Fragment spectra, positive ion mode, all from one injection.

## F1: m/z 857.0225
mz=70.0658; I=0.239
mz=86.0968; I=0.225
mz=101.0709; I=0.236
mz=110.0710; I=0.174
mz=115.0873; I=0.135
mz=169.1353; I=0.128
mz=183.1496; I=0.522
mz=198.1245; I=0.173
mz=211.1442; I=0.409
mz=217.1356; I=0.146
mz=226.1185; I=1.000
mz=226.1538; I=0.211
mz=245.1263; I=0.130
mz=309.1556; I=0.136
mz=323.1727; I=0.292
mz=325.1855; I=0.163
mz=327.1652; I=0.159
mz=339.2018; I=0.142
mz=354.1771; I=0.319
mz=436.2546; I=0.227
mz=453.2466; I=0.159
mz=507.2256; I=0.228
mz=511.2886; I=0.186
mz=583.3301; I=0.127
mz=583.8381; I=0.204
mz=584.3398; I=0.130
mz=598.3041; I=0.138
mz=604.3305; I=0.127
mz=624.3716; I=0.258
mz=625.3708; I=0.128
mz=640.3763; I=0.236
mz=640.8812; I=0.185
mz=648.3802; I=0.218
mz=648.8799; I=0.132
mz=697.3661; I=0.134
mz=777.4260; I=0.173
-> Low-mass fragments fit 115.0873 C5H11N2O+, 110.0710 C5H8N3+, 101.0709 C4H9N2O+, 86.0968 C5H12N+, 70.0658 C4H8N+. Commonly read as 110.0710 (histidine immonium), 86.0968 (leucine or isoleucine immonium), 70.0658 (proline immonium), though other structures fit. Eluted at 5.0 min.

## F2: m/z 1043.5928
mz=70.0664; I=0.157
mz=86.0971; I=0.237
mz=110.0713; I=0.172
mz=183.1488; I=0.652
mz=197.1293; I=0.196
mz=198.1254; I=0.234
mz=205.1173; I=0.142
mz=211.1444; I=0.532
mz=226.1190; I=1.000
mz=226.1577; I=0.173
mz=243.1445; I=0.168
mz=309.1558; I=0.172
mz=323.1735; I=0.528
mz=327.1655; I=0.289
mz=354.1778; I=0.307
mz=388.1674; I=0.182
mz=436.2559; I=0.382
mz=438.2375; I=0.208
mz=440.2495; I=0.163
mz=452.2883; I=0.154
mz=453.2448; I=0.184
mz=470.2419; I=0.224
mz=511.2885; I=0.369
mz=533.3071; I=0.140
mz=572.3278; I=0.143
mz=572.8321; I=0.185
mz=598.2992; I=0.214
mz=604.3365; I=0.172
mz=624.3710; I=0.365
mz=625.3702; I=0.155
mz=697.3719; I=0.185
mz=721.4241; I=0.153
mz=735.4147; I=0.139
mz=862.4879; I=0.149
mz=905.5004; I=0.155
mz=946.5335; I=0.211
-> Low-mass fragments fit 110.0713 C5H8N3+, 86.0971 C5H12N+. Commonly read as 110.0713 (histidine immonium), 86.0971 (leucine or isoleucine immonium), though other structures fit. Eluted at 5.0 min.

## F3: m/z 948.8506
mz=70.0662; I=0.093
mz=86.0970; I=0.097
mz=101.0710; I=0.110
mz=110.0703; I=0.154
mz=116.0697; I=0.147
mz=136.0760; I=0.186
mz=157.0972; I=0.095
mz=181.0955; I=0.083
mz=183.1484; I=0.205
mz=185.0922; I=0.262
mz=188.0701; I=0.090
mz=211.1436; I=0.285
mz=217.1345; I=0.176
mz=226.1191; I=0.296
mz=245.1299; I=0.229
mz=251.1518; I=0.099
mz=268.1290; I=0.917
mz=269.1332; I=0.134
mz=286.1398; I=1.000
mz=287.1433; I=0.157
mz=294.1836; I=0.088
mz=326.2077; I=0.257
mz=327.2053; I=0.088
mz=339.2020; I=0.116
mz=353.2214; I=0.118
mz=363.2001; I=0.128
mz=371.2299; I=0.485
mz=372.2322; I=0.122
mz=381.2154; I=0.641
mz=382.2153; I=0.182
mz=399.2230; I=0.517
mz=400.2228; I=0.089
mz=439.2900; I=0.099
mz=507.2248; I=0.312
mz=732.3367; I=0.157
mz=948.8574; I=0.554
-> Low-mass fragments fit 157.0972 C7H13N2O2+, 136.0760 C8H10NO+, 101.0710 C4H9N2O+, 86.0970 C5H12N+. Commonly read as 136.0760 (tyrosine immonium), though other structures fit. Eluted at 4.7 min.

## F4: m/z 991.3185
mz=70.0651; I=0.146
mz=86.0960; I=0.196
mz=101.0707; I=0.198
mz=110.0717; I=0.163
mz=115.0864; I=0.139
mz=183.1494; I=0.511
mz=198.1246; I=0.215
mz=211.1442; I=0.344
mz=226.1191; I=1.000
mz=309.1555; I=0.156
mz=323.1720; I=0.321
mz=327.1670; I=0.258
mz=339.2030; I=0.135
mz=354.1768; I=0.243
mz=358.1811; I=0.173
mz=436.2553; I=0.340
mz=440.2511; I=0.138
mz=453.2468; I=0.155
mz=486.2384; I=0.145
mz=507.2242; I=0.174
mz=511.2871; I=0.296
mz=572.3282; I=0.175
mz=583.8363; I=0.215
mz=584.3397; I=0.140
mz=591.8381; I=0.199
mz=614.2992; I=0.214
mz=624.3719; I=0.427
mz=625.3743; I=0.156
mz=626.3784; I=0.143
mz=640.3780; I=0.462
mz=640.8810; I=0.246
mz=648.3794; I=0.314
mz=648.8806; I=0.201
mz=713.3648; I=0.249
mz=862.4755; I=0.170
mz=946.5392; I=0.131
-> Low-mass fragments fit 115.0864 C5H11N2O+, 110.0717 C5H8N3+, 101.0707 C4H9N2O+, 86.0960 C5H12N+, 70.0651 C4H8N+. Commonly read as 110.0717 (histidine immonium), 86.0960 (leucine or isoleucine immonium), though other structures fit. Eluted at 4.9 min.

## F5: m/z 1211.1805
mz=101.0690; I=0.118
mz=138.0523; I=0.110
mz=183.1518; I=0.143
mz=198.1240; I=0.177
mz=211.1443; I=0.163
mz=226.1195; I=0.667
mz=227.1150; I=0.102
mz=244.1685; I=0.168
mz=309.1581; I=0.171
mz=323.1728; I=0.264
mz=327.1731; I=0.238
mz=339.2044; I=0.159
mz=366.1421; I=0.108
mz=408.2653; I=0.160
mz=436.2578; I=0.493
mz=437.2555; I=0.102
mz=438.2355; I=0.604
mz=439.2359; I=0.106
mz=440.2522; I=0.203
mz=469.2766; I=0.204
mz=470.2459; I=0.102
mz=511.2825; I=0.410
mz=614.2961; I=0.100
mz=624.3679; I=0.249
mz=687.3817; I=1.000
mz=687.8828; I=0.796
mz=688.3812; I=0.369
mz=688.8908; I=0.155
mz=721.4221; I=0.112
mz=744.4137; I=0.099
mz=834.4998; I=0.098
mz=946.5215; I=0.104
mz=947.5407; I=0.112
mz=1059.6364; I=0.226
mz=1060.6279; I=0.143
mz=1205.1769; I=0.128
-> Unknown. Eluted at 4.9 min.

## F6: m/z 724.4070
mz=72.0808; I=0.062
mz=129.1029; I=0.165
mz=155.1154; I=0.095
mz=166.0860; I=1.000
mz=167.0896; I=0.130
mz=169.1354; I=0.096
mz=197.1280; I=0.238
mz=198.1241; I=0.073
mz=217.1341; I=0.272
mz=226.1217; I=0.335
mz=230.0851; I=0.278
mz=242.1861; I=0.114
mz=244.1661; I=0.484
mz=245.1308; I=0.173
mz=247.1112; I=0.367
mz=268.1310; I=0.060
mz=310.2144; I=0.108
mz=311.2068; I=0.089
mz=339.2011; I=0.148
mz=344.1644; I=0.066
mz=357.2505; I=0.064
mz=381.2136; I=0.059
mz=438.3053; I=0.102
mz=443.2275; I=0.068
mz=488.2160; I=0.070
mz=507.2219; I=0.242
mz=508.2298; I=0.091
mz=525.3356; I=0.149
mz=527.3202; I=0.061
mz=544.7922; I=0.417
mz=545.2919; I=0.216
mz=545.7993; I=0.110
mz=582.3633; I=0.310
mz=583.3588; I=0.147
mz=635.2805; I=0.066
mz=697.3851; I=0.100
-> Low-mass fragments fit 129.1029 C6H13N2O+, 72.0808 C4H10N+. Eluted at 4.0 min.

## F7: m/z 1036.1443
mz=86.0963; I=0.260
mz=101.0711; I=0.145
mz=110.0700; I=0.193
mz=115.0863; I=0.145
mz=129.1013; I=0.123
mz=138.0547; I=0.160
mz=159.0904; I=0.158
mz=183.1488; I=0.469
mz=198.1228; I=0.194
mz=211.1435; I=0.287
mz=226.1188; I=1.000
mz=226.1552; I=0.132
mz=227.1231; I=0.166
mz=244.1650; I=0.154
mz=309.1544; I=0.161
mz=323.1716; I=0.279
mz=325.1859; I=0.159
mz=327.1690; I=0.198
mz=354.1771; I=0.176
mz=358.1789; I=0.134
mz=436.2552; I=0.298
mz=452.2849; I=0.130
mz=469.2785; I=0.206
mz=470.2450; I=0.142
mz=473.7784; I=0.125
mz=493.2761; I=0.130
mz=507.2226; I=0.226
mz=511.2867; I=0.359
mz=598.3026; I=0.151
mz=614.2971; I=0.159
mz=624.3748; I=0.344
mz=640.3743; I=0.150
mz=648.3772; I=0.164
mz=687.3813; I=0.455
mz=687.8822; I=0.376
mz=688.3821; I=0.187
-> Low-mass fragments fit 115.0863 C5H11N2O+, 101.0711 C4H9N2O+, 86.0963 C5H12N+. Commonly read as 86.0963 (leucine or isoleucine immonium), though other structures fit. Eluted at 4.9 min.

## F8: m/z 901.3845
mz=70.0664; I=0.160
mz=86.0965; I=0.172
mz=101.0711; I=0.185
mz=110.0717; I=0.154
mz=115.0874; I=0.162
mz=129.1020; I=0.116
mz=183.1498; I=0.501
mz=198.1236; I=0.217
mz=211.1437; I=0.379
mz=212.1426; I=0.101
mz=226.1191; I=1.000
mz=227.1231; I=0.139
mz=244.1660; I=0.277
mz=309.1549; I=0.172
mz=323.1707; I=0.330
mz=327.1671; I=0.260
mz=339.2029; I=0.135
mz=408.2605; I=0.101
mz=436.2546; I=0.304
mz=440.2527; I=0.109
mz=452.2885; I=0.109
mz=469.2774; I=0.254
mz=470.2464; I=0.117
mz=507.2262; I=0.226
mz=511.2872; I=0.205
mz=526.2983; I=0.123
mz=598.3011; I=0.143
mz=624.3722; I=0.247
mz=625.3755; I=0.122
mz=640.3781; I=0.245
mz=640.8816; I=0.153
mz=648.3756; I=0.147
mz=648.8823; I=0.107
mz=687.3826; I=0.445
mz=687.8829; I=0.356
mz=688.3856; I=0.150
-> Low-mass fragments fit 115.0874 C5H11N2O+, 110.0717 C5H8N3+, 101.0711 C4H9N2O+, 86.0965 C5H12N+. Commonly read as 110.0717 (histidine immonium), 86.0965 (leucine or isoleucine immonium), though other structures fit. Eluted at 4.9 min.

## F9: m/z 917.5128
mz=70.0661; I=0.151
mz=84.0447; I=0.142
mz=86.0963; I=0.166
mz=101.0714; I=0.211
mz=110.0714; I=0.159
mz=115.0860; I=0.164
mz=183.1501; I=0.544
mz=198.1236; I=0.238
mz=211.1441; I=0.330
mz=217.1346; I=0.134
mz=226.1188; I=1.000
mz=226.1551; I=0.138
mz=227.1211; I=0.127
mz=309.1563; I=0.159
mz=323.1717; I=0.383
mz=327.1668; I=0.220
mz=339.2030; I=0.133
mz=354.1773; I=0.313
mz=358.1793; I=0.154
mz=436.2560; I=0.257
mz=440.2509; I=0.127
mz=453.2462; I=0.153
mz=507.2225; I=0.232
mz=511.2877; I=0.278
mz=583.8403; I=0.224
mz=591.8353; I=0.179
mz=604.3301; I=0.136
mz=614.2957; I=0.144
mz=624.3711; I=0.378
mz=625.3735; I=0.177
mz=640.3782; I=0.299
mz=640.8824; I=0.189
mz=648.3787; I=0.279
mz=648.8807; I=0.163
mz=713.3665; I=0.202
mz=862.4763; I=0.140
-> Low-mass fragments fit 110.0714 C5H8N3+, 101.0714 C4H9N2O+, 86.0963 C5H12N+, 84.0447 C4H6NO+. Commonly read as 110.0714 (histidine immonium), 86.0963 (leucine or isoleucine immonium), though other structures fit. Eluted at 4.9 min.

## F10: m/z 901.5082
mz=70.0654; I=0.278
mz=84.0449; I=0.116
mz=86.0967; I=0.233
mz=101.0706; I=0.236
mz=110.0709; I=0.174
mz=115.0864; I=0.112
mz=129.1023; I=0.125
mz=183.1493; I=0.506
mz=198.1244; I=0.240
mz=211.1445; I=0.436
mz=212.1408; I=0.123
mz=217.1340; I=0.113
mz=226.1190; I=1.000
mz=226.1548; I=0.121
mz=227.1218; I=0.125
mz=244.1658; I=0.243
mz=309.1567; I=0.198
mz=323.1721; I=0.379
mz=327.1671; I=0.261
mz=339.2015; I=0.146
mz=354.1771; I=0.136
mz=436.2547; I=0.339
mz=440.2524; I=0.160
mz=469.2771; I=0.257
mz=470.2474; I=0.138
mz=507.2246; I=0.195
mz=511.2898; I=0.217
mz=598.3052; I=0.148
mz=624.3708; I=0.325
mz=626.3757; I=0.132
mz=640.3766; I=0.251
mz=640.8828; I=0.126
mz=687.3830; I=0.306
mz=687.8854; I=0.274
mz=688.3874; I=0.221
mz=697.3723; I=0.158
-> Low-mass fragments fit 129.1023 C6H13N2O+, 110.0709 C5H8N3+, 101.0706 C4H9N2O+, 86.0967 C5H12N+, 70.0654 C4H8N+. Commonly read as 110.0709 (histidine immonium), 86.0967 (leucine or isoleucine immonium), 70.0654 (proline immonium), though other structures fit. Eluted at 4.9 min.

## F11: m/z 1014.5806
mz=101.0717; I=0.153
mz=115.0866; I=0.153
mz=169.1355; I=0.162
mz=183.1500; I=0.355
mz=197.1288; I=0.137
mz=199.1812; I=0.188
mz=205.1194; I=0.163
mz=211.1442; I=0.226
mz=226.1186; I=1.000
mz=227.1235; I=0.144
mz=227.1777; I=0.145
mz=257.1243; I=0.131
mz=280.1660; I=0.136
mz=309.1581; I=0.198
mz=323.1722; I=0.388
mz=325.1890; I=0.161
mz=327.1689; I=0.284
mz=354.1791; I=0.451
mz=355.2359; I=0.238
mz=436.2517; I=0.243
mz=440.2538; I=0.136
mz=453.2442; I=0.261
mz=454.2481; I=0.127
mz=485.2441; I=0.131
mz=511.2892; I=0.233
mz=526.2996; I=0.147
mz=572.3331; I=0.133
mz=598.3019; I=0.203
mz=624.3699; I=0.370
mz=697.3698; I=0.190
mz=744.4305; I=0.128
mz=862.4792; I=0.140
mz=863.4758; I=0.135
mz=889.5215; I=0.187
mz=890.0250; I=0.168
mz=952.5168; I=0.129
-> Low-mass fragments fit 115.0866 C5H11N2O+, 101.0717 C4H9N2O+. Eluted at 4.8 min.

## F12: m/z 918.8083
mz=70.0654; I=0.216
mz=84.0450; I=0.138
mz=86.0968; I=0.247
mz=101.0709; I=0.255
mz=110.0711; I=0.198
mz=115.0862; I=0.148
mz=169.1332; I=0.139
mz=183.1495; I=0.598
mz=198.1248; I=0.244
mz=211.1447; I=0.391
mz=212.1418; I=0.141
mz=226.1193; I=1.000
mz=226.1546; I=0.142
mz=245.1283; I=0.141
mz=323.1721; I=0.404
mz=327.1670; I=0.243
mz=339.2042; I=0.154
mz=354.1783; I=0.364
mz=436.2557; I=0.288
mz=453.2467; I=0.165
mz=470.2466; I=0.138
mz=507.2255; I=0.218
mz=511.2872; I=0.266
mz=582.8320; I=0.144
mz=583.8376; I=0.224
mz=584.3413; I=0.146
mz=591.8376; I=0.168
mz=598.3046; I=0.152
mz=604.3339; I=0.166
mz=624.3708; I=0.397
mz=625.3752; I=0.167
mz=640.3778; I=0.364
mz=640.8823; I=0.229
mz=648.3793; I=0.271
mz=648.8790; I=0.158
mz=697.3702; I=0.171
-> Low-mass fragments fit 115.0862 C5H11N2O+, 110.0711 C5H8N3+, 101.0709 C4H9N2O+, 86.0968 C5H12N+, 70.0654 C4H8N+. Commonly read as 110.0711 (histidine immonium), 86.0968 (leucine or isoleucine immonium), 70.0654 (proline immonium), though other structures fit. Eluted at 5.0 min.

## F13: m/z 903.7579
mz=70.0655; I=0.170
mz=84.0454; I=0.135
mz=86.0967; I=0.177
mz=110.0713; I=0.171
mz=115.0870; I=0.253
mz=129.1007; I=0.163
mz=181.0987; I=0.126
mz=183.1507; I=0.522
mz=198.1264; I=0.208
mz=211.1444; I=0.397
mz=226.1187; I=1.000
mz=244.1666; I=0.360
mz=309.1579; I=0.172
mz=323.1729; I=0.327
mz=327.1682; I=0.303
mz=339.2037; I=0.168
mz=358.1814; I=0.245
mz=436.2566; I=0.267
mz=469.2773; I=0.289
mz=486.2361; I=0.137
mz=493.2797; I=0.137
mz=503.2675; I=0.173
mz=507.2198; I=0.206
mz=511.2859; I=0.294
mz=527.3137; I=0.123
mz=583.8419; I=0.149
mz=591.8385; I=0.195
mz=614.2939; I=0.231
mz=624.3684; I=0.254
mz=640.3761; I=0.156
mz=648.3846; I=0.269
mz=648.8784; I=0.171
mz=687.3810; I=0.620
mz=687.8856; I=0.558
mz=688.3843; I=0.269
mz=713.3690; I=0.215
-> Low-mass fragments fit 115.0870 C5H11N2O+, 110.0713 C5H8N3+, 86.0967 C5H12N+, 70.0655 C4H8N+. Commonly read as 110.0713 (histidine immonium), 86.0967 (leucine or isoleucine immonium), 70.0655 (proline immonium), though other structures fit. Eluted at 4.9 min.

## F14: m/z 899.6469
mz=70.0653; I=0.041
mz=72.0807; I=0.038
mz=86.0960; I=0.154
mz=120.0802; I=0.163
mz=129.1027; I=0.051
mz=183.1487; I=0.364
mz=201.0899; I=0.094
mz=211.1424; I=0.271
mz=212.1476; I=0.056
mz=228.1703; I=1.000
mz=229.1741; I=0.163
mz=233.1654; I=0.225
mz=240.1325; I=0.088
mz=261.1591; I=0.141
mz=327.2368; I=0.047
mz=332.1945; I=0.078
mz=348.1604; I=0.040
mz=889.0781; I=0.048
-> Low-mass fragments fit 129.1027 C6H13N2O+, 86.0960 C5H12N+. Commonly read as 86.0960 (leucine or isoleucine immonium), though other structures fit. Eluted at 3.7 min.

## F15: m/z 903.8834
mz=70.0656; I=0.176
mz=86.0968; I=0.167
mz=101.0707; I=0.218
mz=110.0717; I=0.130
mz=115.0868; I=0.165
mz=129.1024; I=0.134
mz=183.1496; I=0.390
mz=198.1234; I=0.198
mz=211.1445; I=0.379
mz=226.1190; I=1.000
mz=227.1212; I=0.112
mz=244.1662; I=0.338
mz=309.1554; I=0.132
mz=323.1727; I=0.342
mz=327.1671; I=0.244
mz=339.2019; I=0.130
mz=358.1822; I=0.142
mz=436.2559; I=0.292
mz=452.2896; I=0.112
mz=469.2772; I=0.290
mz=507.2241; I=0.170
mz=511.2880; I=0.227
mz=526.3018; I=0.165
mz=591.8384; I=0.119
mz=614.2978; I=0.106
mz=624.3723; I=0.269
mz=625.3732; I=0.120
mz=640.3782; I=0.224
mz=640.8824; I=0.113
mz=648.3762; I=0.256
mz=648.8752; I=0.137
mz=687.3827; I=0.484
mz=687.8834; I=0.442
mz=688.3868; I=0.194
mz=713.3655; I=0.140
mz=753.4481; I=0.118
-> Low-mass fragments fit 129.1024 C6H13N2O+, 115.0868 C5H11N2O+, 101.0707 C4H9N2O+, 86.0968 C5H12N+, 70.0656 C4H8N+. Commonly read as 86.0968 (leucine or isoleucine immonium), 70.0656 (proline immonium), though other structures fit. Eluted at 4.9 min.

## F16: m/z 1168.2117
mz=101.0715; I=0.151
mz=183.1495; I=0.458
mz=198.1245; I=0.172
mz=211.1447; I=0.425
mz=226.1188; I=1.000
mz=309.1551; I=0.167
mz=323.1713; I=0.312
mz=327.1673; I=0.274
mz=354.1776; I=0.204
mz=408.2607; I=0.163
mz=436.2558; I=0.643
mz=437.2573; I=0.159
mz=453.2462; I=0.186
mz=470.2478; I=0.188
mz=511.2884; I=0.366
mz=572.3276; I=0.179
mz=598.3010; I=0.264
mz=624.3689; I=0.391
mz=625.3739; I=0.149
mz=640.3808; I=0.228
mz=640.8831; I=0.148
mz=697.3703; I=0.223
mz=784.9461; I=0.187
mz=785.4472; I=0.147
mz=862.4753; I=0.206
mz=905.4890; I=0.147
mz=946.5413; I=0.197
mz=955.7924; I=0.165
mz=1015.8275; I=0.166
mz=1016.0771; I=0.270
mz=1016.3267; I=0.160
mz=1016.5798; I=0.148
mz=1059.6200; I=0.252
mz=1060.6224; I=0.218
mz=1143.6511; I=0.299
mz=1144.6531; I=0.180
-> Low-mass fragments fit 101.0715 C4H9N2O+. Eluted at 5.0 min.

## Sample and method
Source: Homo sapiens
Acquired on: maXis
Study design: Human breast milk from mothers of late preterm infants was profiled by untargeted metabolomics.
Preparation in this study: Milk extracted with ethanol; C18 reversed-phase UPLC on a Bruker maXis Impact, positive mode LC-MS/MS.
Sample metadata: extract: ethanol; clinical group: healthy; material: breast milk; method: C18 RP-UPLC, positive mode, Bruker maXis Impact
Tags: SEED, untargeted metabolomics, human breast milk
Repository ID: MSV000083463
